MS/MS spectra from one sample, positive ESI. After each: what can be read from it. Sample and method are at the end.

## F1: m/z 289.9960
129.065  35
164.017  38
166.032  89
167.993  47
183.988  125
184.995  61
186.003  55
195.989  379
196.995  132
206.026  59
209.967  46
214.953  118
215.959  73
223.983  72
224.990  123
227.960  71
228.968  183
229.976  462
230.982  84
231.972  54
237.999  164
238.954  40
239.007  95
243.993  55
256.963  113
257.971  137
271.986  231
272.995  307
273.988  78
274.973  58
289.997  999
Likely metal adduct ion. Estimated probability 0.56. RT 5.1 min.

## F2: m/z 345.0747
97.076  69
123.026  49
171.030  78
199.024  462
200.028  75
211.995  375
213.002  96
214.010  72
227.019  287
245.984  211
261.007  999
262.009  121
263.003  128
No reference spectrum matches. Formula candidates: C13H17N2O7S+, score 0.25. Fragments with one fitting formula: 97.076 C5H9N2+. RT 5.9 min.

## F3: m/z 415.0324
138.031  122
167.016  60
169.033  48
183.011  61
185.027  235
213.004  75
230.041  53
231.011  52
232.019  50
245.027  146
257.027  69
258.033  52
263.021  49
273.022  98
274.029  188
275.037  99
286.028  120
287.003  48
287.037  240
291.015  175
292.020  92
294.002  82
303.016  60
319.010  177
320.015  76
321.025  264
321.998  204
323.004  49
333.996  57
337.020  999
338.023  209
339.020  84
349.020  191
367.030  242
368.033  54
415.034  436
Likely metal adduct ion. Estimated probability 0.78. RT 6.1 min.

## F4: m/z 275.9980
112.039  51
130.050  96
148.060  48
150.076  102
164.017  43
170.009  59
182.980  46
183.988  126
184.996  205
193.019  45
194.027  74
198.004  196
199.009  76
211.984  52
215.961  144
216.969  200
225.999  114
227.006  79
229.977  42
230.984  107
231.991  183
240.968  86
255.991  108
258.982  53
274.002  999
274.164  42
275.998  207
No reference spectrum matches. Formula: undetermined. Neutral losses: HF to 255.991. Fragments with one fitting formula: 170.009 C6H4NO5+. RT 6.9 min.

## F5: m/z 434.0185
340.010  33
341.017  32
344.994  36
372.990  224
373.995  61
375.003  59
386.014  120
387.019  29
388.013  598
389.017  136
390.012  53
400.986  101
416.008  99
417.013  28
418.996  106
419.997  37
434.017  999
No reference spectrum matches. Formula: undetermined. Neutral losses: H2O to 416.008, CH2O2 to 388.013, CH4S to 386.014. RT 8.7 min.

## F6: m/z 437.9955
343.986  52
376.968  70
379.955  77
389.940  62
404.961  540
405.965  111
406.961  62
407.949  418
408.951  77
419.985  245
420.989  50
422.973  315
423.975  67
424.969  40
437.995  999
Likely inorganic or metal-containing ion. Estimated probability 0.80. RT 9.1 min.

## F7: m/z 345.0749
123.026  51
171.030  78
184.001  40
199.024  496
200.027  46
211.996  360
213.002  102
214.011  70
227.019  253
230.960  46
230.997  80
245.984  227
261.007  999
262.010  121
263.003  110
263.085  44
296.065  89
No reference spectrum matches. Formula candidates: C13H17N2O7S+, score 0.13. RT 9.9 min.

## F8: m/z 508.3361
95.085  80 "C7H11+"
155.068  95
171.063  87 "C8H11O4+"
353.304  482 "C22H41O3+"
508.335  999 "precursor"
Tentative composition C25H51NO7P+. Class: Glycerophospholipids. A better scan would help confirm this. Estimated probability 0.75. RT 12.7 min.

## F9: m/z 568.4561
81.069  50 "C6H9+"
102.091  159 "C5H12NO+"
123.117  142 "C9H15+"
284.294  999 "C18H38NO+"
285.298  204
311.294  219 "C20H39O2+"
312.298  45
368.352  258 "C23H46NO2+"
369.355  61
568.455  263 "precursor"
Ion C33H62NO6+, likely [M+H]+ of C33H61NO6; structure open. A better scan would help confirm this. Estimated probability 0.89. RT 16.0 min.
Candidates for C33H61NO6 [M+H]+, with the chance of each: CCCCCCCCCCCCCCCCCC(=O)OCCN1C(C)(C)CC(OC(=O)CCC(=O)O)CC1(C)C (in silico) 20%; not listed 80%

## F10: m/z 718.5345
67.054  71 "C5H7+"
69.069  91 "C5H9+"
71.085  133 "C5H11+"
79.054  46 "C6H7+"
81.070  314 "C6H9+"
83.085  261 "C6H11+"
85.101  185 "C6H13+"
93.070  60 "C7H9+"
95.085  515 "C7H11+"
96.089  41
97.101  187 "C7H13+"
107.085  74 "C8H11+"
109.101  287 "C8H13+"
111.116  77 "C8H15+"
121.101  154 "C9H13+"
123.117  162 "C9H15+"
135.116  214 "C10H15+"
137.132  108 "C10H17+"
149.132  73 "C11H17+"
151.148  66 "C11H19+"
156.042  66 "C3H11NO4P+"
163.149  61
233.227  89 "C17H29+"
239.236  215 "C16H31O+"
313.275  57
563.502  999 "C36H67O4+"
564.506  367
565.510  63
577.518  187 "C37H69O4+"
578.522  81
718.537  938 "precursor"
Likely the lipid PE 34:1 (C39H76NO8P, [M+H]+). Estimated probability 0.82. RT 20.2 min.

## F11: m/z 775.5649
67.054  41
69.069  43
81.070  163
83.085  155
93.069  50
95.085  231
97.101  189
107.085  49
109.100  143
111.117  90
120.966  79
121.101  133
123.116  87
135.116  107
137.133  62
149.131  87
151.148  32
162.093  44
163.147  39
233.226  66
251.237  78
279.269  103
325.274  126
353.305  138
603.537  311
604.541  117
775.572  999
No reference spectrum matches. Formula: undetermined. Fragments with one fitting formula: 163.147 C12H19+, 151.148 C11H19+, 137.133 C10H17+, 135.116 C10H15+, 123.116 C9H15+, 121.101 C9H13+, 111.117 C8H15+, 109.100 C8H13+, 107.085 C8H11+, 97.101 C7H13+, 95.085 C7H11+, 93.069 C7H9+, 83.085 C6H11+, 81.070 C6H9+, 69.069 C5H9+, 67.054 C5H7+. RT 20.7 min.

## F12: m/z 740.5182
69.070  67 "C5H9+"
81.069  172 "C6H9+"
83.085  142 "C6H11+"
85.101  93 "C6H13+"
93.070  52 "C7H9+"
95.085  321 "C7H11+"
97.101  144 "C7H13+"
109.101  173 "C8H13+"
111.116  48 "C8H15+"
120.966  999
121.101  115 "C9H13+"
123.117  94 "C9H15+"
135.116  110 "C10H15+"
137.132  50 "C10H17+"
149.133  59 "C11H17+"
151.148  43 "C11H19+"
164.008  169 "C2H8NNaO4P+"
178.024  142 "C3H10NNaO4P+"
195.003  178 "C3H9NaO6P+"
233.227  71 "C17H29+"
239.237  133 "C16H31O+"
251.237  48 "C17H31O+"
283.262  168 "C18H35O2+"
427.224  45 "C20H37NaO6P+"
433.235  63 "C21H38O7P+"
563.506  316 "C36H67O4+"
564.511  102
585.490  94 "C38H65O4+"
603.536  57
740.520  170 "precursor"
Ion formula C39H76NNaO8P+; adduct and structure open. Class: Glycerophospholipids. Estimated probability 0.98. RT 21.9 min.

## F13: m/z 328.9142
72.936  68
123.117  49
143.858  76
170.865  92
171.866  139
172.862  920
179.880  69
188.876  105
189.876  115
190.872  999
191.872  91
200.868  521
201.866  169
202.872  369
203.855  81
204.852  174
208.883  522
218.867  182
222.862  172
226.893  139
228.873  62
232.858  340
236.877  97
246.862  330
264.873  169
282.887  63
Likely inorganic or metal-containing ion. Estimated probability 0.80. RT 23.2 min.

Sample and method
Species: Burkholderia cenocepacia
MS platform: impact II
Medium: M9 minimal medium
Strain: K56-2
Method: positive mode, impact II
Genotype: hmgA mutant (pyomelanin-producing)
Extract: ethyl acetate
Dataset: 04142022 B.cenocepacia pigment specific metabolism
